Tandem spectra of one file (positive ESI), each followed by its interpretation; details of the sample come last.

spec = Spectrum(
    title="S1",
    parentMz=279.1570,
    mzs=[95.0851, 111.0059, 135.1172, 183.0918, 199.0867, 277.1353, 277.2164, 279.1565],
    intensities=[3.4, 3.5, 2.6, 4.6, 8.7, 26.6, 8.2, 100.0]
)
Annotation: Tentative composition C14H24NaO4+. A better scan would help confirm this. Retention 504 s.

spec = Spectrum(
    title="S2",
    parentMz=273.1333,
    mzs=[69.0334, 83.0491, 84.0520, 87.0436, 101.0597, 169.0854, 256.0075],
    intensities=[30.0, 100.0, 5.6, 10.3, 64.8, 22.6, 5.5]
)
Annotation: C13H21O6+; most likely C13H20O6 as [M+H]+. No structure assigned. Confidence 0.73. Retention 463 s.
Chance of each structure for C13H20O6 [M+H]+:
0.15 CC1CCC(=O)OC(C)CC(=O)OC(C)CC(=O)O1 (in silico)
0.11 CC1CC(=O)OC(CCCC2OC(=O)CC(C)O2)O1
0.05 CCC1CC(=O)OC(C)CC(=O)OC(C)CC(=O)O1
0.04 C=C(C)C(=O)OCC(CO)(CO)COC(=O)C(=C)C
0.65 none of these
Assigned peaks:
69.0334: C4H5O+
83.0491: C5H7O+
87.0436: C4H7O2+
101.0597: C5H9O2+
169.0854: C9H13O3+

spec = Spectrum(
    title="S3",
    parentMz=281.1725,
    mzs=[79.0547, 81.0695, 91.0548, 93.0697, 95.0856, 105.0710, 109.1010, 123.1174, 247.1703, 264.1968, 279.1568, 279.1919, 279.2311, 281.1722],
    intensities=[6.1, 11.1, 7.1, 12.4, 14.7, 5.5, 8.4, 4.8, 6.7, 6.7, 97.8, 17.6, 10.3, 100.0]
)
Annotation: C14H26NaO4+; most likely C14H26O4 as [M+Na]+. No structure assigned. Retention 455 s.

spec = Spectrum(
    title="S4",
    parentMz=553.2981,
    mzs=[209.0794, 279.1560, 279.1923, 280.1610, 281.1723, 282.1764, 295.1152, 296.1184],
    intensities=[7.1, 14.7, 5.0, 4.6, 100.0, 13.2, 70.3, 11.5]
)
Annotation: No formula scored well. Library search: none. Retention 474 s.

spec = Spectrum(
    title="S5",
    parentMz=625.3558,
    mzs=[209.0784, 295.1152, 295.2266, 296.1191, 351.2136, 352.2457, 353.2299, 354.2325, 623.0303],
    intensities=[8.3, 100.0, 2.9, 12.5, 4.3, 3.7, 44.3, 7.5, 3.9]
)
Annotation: No formula scored well. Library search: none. Retention 470 s.

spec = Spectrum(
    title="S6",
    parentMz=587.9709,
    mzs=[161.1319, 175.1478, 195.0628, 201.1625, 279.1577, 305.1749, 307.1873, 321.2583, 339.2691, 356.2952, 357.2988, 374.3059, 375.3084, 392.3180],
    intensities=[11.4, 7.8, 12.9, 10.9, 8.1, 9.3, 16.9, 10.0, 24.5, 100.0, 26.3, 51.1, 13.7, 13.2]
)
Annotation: No formula scored well. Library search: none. Retention 505 s.

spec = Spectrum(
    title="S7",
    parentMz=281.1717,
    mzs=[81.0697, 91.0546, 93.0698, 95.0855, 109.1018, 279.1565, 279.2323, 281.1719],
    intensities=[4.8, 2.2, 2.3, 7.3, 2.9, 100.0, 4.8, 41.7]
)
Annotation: C14H26NaO4+; most likely C14H26O4 as [M+Na]+. No structure assigned. Retention 453 s.

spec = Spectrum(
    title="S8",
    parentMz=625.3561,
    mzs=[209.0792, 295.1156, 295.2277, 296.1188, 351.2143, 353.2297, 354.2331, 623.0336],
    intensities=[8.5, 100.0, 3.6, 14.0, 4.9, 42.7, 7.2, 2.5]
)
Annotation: No formula scored well. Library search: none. Retention 472 s.

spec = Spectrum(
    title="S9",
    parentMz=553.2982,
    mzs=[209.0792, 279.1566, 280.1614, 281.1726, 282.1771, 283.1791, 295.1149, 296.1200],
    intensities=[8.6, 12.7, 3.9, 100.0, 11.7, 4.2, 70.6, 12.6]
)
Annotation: No formula scored well. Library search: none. Retention 477 s.

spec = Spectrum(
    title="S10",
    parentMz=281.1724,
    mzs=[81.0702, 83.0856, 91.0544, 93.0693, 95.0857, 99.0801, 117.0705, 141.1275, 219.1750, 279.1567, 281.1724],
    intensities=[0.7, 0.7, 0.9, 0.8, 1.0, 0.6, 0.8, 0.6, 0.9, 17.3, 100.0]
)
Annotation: C14H26NaO4+; most likely C14H26O4 as [M+Na]+. No structure assigned. Retention 433 s.

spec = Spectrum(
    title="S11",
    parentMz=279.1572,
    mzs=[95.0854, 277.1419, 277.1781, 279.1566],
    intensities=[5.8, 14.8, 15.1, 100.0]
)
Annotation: Tentative composition C14H24NaO4+. A better scan would help confirm this. Retention 484 s.

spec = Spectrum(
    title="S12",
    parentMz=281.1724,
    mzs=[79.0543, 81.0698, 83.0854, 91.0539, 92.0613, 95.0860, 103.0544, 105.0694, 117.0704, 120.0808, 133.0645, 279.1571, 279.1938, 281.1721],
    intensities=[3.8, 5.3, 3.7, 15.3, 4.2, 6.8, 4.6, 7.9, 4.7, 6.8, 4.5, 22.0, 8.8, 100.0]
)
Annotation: By mass alone: 120.0808 C8H10N+, 105.0694 C8H9+, 95.0860 C7H11+, 83.0854 C6H11+, 81.0698 C6H9+, 79.0543 C6H7+. Often a marker: 120.0808 (phenylalanine immonium); isomers are possible. No formula scored well. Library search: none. Retention 472 s.

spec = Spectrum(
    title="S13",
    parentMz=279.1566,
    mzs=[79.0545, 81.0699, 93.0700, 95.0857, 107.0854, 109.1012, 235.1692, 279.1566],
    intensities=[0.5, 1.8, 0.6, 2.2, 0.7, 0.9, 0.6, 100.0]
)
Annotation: C14H24NaO4+; most likely C14H24O4 as [M+Na]+. No structure assigned. Confidence 0.84. Retention 445 s.
Assigned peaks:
79.0545: C6H7+
81.0699: C6H9+
93.0700: C7H9+
95.0857: C7H11+
107.0854: C8H11+
109.1012: C8H13+
279.1566: C14H24NaO4+ precursor

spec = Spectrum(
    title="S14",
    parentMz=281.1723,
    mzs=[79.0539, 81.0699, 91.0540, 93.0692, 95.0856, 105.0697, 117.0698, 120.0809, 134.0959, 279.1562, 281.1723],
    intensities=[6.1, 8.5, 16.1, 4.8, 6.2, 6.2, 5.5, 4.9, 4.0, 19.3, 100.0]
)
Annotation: By mass alone: 120.0809 C8H10N+, 95.0856 C7H11+, 81.0699 C6H9+, 79.0539 C6H7+. Often a marker: 120.0809 (phenylalanine immonium); isomers are possible. Tentative formulas, best first: C14H26NaO4+ (77% of fragment height). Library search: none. Retention 474 s.

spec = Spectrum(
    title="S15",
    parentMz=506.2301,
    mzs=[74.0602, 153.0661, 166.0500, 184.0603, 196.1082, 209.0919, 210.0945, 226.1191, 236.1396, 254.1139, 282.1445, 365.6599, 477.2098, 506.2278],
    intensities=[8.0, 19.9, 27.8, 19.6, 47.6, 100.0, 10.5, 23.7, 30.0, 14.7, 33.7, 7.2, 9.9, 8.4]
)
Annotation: By mass alone: 153.0661 C7H9N2O2+, 74.0602 C3H8NO+. No formula scored well. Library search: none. Retention 456 s.

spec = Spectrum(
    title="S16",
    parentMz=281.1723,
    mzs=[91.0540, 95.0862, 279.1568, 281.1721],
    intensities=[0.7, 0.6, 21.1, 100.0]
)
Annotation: Tentative composition C14H26NaO4+. Retention 434 s.

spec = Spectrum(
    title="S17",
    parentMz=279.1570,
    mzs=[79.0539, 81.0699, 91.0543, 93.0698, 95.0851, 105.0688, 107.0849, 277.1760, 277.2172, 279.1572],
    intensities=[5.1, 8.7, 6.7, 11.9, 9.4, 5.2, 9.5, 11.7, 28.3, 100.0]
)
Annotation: C14H24NaO4+; most likely C14H24O4 as [M+Na]+. No structure assigned. Confidence 0.80. Retention 470 s.
Assigned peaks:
79.0539: C6H7+
81.0699: C6H9+
91.0543: C7H7+
93.0698: C7H9+
95.0851: C7H11+
107.0849: C8H11+
279.1572: C14H24NaO4+ precursor

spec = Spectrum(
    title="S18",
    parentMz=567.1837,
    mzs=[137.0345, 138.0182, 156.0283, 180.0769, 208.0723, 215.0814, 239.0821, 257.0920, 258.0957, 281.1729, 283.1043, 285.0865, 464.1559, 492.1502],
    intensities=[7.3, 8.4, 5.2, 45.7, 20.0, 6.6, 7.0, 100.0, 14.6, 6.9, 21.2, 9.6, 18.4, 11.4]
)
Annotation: Tentative composition C26H27N6O9+. Confidence 0.59. Retention 441 s.
Assigned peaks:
137.0345: C6H5N2O2+
138.0182: C6H4NO3+
156.0283: C6H6NO4+
180.0769: C8H10N3O2+
208.0723: C9H10N3O3+
215.0814: C12H11N2O2+
239.0821: C14H11N2O2+
257.0920: C14H13N2O3+
283.1043: C11H15N4O5+
285.0865: C15H13N2O4+
464.1559: C23H22N5O6+
492.1502: C24H22N5O7+ (loss of C2H5NO2)

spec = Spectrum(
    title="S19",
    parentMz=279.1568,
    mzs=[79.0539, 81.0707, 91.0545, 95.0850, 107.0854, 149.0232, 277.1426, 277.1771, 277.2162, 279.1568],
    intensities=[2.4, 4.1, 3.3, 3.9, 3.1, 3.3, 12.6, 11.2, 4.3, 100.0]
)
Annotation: Tentative composition C14H24NaO4+. A better scan would help confirm this. Retention 486 s.

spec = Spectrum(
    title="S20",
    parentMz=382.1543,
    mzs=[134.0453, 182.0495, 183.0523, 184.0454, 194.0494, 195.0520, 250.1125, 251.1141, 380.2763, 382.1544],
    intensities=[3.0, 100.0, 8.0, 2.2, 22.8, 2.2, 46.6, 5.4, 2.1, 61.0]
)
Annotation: Likely CSc1nc(NCC=C(C)C)c2ncn(C3OC(CO)C(O)C3O)c2n1 (C16H23N5O4S, [M+H]+). Class: Purine nucleosides. Confidence 0.74. Retention 451 s.
Chance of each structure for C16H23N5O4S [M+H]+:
0.74 CSc1nc(NCC=C(C)C)c2ncn(C3OC(CO)C(O)C3O)c2n1
0.26 none of these
Assigned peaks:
182.0495: C6H8N5S+
194.0494: C7H8N5S+
250.1125: C11H16N5S+ (*n1cnc2c(NCC=C(C)C)nc(SC)nc21)
382.1544: C16H24N5O4S+ precursor

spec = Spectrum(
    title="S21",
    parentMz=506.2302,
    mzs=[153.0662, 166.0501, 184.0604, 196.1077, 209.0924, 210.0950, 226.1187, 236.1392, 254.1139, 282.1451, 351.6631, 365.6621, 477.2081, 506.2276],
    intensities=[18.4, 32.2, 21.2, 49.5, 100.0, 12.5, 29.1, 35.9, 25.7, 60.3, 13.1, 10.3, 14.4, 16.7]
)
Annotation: By mass alone: 153.0662 C7H9N2O2+. No formula scored well. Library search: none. Retention 454 s.

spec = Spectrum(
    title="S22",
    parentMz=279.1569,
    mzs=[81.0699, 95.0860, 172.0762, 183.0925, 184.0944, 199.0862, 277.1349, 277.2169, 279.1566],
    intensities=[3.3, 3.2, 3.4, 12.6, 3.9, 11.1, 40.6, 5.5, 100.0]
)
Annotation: Tentative composition C14H24NaO4+. A better scan would help confirm this. Retention 503 s.

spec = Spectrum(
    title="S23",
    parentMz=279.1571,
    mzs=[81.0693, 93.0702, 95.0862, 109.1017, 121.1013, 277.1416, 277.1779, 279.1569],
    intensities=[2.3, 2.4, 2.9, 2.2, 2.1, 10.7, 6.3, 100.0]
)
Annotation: Tentative composition C14H24NaO4+. A better scan would help confirm this. Retention 487 s.

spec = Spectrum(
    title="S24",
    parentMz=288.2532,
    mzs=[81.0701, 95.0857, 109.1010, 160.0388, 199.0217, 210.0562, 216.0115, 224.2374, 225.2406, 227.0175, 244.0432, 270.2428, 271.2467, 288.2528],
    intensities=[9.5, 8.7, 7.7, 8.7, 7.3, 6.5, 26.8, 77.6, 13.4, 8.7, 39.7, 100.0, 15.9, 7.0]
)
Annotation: Tentative composition C16H34NO3+. This spectrum alone may not be enough to confirm it. Confidence 0.73. Retention 449 s.
Chance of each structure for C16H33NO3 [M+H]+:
0.50 Lauryl diethanolamide, CCCCCCCCCCCC(=O)N(CCO)CCO
0.50 none of these
Assigned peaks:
81.0701: C6H9+
95.0857: C7H11+
109.1010: C8H13+
224.2374: C15H30N+ (loss of CH2O2 + H2O)
270.2428: C16H32NO2+ (loss of H2O)
288.2528: C16H34NO3+ precursor

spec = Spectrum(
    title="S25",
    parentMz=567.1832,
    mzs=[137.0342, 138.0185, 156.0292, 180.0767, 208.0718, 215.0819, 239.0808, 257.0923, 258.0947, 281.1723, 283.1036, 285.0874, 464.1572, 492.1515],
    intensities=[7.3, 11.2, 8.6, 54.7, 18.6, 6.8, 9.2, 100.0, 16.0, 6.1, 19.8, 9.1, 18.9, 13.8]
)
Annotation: Tentative composition C26H27N6O9+. Confidence 0.59. Retention 441 s.
Assigned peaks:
137.0342: C6H5N2O2+
138.0185: C6H4NO3+
156.0292: C6H6NO4+
180.0767: C8H10N3O2+
208.0718: C9H10N3O3+
215.0819: C12H11N2O2+
239.0808: C14H11N2O2+
257.0923: C14H13N2O3+
283.1036: C11H15N4O5+
285.0874: C15H13N2O4+
464.1572: C23H22N5O6+
492.1515: C24H22N5O7+ (loss of C2H5NO2)

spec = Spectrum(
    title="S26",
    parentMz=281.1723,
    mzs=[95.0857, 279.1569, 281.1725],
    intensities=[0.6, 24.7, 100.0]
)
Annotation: C14H26NaO4+; most likely C14H26O4 as [M+Na]+. No structure assigned. Retention 436 s.

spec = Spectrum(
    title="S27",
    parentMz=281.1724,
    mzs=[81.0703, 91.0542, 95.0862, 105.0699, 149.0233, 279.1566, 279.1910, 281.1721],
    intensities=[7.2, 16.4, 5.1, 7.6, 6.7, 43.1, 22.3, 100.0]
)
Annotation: C14H26NaO4+; most likely C14H26O4 as [M+Na]+. No structure assigned. Retention 471 s.

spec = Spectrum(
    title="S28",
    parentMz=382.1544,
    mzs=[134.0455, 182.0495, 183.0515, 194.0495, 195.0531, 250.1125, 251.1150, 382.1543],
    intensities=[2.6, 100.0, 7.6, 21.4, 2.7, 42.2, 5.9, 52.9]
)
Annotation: Likely CSc1nc(NCC=C(C)C)c2ncn(C3OC(CO)C(O)C3O)c2n1 (C16H23N5O4S, [M+H]+). Class: Purine nucleosides. Confidence 0.77. Retention 450 s.
Chance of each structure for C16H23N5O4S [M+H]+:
0.77 CSc1nc(NCC=C(C)C)c2ncn(C3OC(CO)C(O)C3O)c2n1
0.23 none of these
Assigned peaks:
182.0495: C6H8N5S+
194.0495: C7H8N5S+
250.1125: C11H16N5S+ (*n1cnc2c(NCC=C(C)C)nc(SC)nc21)
382.1543: C16H24N5O4S+ precursor

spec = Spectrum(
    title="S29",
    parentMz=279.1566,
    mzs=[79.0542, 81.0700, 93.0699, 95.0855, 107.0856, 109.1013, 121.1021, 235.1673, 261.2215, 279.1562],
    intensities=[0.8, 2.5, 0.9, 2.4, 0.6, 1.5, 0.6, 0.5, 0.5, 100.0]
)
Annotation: C14H24NaO4+; most likely C14H24O4 as [M+Na]+. No structure assigned. Confidence 0.84. Retention 447 s.
Assigned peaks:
79.0542: C6H7+
81.0700: C6H9+
93.0699: C7H9+
95.0855: C7H11+
107.0856: C8H11+
109.1013: C8H13+
121.1021: C9H13+
235.1673: C13H24NaO2+ (loss of CO2)
279.1562: C14H24NaO4+ precursor

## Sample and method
Sample origin: Burkholderia cenocepacia
MS platform: impact II
Sample metadata: strain: K56-2; method: positive mode, impact II; genotype: wild type; medium: synthetic CF sputum medium (SCFM2)
Data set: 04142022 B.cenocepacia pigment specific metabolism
